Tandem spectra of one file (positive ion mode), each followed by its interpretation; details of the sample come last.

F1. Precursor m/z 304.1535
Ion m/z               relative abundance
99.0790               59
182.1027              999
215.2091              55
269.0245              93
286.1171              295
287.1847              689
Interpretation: The ion is C17H22NO4+. This scan alone may not settle the call. Retention time: 3.3 min.

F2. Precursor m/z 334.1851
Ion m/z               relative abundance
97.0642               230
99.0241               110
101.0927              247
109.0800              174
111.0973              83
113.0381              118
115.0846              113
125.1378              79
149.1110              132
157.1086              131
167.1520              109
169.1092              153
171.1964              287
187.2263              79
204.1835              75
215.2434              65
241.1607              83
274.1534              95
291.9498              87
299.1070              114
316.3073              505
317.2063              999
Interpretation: The ion is C15H28NO7+. This scan alone may not settle the call. Retention time: 3.7 min.

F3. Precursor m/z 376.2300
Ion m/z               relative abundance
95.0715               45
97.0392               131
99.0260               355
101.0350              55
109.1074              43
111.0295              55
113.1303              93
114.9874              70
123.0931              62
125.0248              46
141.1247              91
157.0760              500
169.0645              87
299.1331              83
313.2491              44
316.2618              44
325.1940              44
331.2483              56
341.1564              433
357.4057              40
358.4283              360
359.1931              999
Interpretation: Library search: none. No confident formula. Fragments with one fitting formula: 157.0760 C10H9N2+, 97.0392 C4H5N2O+. Retention time: 3.4 min.

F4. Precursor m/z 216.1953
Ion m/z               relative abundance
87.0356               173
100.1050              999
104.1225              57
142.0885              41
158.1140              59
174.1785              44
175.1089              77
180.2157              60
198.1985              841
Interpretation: The ion is C12H26NO2+. This scan alone may not settle the call. Retention time: 3.3 min.

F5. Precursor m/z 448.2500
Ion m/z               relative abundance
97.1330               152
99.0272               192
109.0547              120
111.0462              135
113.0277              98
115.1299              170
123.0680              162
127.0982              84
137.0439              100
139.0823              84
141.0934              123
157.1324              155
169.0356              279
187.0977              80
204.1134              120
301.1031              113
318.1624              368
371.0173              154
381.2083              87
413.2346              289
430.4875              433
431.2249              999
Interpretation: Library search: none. No confident formula. Mass differences fit NH3 to 431.2249. Retention time: 3.5 min.

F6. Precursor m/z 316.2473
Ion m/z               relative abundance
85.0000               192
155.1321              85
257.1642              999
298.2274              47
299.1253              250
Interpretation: Ion formula probably C17H34NO4+. Retention time: 3.5 min.

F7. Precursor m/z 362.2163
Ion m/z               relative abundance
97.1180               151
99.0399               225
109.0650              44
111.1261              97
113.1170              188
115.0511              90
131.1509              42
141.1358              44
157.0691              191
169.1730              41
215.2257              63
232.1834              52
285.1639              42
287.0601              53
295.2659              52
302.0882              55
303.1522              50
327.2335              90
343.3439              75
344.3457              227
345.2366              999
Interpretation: The ion is C17H32NO7+. This scan alone may not settle the call. Much of the strong signal is not assigned to this ion. Retention time: 3.6 min.

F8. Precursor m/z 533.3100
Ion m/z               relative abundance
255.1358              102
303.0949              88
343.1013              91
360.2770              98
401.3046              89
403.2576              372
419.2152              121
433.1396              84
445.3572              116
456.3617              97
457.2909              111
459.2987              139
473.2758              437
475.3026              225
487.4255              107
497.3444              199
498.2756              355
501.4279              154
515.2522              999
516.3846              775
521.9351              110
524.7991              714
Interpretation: Ion formula probably C30H45O8+. This scan alone may not settle the call. Much of the strong signal is not assigned to this ion. Retention time: 3.6 min.

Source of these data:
MS platform: LTQ Velos ETD
Run type: pooled QC
Method: LC-MS/MS lipidomics positive mode
Study: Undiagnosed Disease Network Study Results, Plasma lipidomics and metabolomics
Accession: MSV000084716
